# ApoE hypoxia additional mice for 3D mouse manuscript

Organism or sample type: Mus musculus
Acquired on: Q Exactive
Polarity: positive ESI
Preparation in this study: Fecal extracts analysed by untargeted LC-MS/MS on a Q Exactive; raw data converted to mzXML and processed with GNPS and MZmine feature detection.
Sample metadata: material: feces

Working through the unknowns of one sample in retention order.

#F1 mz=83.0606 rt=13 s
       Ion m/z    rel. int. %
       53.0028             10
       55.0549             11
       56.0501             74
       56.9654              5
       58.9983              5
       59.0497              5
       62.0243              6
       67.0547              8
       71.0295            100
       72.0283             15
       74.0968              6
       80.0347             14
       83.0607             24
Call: Neutral losses: HCN to 56.0501. Composition C4H7N2+; not identified further. A better scan would help confirm this. Much of the strong signal is not assigned to this ion.

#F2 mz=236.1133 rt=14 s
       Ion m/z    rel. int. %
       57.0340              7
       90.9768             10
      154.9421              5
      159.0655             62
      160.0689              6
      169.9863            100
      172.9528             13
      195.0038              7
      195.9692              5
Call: Composition C9H18NO6+; not identified further. Much of the strong signal is not assigned to this ion.

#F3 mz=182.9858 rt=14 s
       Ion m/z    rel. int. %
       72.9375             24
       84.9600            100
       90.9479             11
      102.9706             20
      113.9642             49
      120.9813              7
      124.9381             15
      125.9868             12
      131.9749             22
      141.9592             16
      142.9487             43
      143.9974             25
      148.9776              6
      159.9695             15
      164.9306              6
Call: Reads as inorganic or metal-containing ion. (p = 0.80)

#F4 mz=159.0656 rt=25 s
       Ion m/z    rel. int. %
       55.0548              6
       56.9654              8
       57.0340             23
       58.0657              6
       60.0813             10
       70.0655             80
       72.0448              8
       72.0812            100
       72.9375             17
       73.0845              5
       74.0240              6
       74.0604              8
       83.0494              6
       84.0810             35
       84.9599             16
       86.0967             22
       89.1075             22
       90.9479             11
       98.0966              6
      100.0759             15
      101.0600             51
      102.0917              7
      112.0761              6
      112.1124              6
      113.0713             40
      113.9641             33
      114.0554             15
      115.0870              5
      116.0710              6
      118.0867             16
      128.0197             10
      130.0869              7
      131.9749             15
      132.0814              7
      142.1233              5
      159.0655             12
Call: Fragments with one fitting formula: 113.0713 C5H9N2O+, 101.0600 C5H9O2+, 57.0340 C3H5O+. No formula scored well. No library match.

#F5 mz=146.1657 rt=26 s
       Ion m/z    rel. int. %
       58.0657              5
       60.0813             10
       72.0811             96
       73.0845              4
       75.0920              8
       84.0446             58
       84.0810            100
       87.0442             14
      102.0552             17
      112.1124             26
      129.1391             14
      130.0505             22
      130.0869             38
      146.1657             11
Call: Neutral losses: NH3 to 129.1391. Composition C7H20N3+; not identified further. Much of the strong signal is not assigned to this ion.

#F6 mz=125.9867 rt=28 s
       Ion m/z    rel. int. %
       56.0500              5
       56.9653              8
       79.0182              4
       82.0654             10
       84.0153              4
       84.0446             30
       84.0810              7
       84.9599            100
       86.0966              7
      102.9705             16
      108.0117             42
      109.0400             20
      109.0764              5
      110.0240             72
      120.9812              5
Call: Reads as inorganic or metal-containing ion. A better scan would help confirm this. (p = 0.78)

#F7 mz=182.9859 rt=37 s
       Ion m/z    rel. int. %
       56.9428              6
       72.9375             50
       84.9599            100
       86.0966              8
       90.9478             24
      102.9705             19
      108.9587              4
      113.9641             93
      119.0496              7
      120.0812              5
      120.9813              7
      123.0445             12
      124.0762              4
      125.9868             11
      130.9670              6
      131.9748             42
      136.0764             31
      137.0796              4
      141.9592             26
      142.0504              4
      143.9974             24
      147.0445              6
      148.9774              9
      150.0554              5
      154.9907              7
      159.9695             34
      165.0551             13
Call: Reads as inorganic or metal-containing ion. (p = 0.80)

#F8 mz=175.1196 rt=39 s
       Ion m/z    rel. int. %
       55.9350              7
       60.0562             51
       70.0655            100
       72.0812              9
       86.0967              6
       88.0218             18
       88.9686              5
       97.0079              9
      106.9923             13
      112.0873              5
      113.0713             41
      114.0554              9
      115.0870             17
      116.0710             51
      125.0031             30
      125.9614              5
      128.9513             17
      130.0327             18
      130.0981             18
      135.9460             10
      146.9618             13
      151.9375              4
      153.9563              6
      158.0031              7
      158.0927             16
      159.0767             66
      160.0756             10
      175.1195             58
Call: Neutral losses: NH3 to 158.0927, CH3NO to 130.0981. [M+H]+ of C6H14N4O2, probably Arginine, NC(N)=NCCCC(N)C(=O)O. Class: Carboxylic acids and derivatives. (p = 0.80).
Candidates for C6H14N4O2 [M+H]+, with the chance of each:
- Arginine, NC(N)=NCCCC(N)C(=O)O 0.80
- something else 0.20

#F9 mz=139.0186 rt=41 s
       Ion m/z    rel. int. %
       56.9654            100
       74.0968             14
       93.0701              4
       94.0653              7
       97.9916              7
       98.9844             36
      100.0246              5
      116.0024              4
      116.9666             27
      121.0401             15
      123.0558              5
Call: Probably not a sample metabolite as such: calcium adduct ion, CaC4H7N2O+. (p = 0.55)

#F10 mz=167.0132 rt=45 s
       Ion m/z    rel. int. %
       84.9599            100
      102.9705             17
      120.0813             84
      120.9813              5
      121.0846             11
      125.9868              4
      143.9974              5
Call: Probably not a sample metabolite as such: calcium adduct ion, CaC5H7N2O2+. (p = 0.86)

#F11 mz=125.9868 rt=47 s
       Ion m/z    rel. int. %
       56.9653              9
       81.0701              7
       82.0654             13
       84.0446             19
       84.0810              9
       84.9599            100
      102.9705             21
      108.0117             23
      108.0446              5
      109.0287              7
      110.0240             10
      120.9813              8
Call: Probably not a sample metabolite as such: calcium adduct ion, CaC3H4NO2+. (p = 0.65)

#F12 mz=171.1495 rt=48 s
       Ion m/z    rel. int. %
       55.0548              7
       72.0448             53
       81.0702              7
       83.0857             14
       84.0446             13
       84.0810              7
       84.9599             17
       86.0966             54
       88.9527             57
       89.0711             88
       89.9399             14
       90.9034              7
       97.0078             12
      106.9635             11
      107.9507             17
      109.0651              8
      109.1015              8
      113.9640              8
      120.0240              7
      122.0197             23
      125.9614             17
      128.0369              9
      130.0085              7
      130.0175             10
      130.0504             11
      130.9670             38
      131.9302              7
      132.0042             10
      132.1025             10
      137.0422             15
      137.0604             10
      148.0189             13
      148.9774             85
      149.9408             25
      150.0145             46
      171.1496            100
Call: Tentatively 3-Cyclohexyl-1,1-dimethylurea, CN(C)C(=O)NC1CCCCC1 or a related isomer (C9H18N2O, [M+H]+). Much of the strong signal is not assigned to this ion.

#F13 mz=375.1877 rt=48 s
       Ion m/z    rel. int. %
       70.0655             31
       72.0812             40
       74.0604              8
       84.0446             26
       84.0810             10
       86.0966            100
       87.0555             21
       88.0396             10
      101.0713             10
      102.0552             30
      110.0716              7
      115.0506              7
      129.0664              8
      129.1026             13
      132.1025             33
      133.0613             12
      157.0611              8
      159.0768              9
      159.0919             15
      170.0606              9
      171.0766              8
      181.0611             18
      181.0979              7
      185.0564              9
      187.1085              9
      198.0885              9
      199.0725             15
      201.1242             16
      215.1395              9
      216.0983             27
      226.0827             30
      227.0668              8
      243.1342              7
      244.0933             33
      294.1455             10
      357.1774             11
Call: Neutral losses: H2O to 357.1774. Tentatively Asn-Glu-Ile, CCC(C)C(NC(=O)C(CCC(=O)O)NC(=O)C(N)CC(N)=O)C(=O)O or a related isomer (C15H26N4O7, [M+H]+). Class: Polypeptides. (p = 0.52).
Candidates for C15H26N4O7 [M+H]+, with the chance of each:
- Asn-Glu-Ile, CCC(C)C(NC(=O)C(CCC(=O)O)NC(=O)C(N)CC(N)=O)C(=O)O 0.34
- Asn-Glu-Leu, CC(C)CC(NC(=O)C(CCC(=O)O)NC(=O)C(N)CC(N)=O)C(=O)O 0.03
- something else 0.63

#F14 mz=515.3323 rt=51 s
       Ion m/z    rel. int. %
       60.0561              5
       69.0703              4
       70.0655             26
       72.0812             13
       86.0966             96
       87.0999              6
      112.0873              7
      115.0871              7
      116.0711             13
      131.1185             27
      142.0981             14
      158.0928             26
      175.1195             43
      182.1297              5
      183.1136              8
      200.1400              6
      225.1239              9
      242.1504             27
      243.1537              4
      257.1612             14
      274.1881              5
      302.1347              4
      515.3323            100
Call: Ion C22H43N8O6+, likely [M+H]+ of C22H42N8O6; structure open. (p = 0.71)

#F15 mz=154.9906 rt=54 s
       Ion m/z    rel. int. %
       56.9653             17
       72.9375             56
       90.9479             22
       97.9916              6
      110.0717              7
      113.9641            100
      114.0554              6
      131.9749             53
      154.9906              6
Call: Reads as inorganic or metal-containing ion. (p = 0.80)
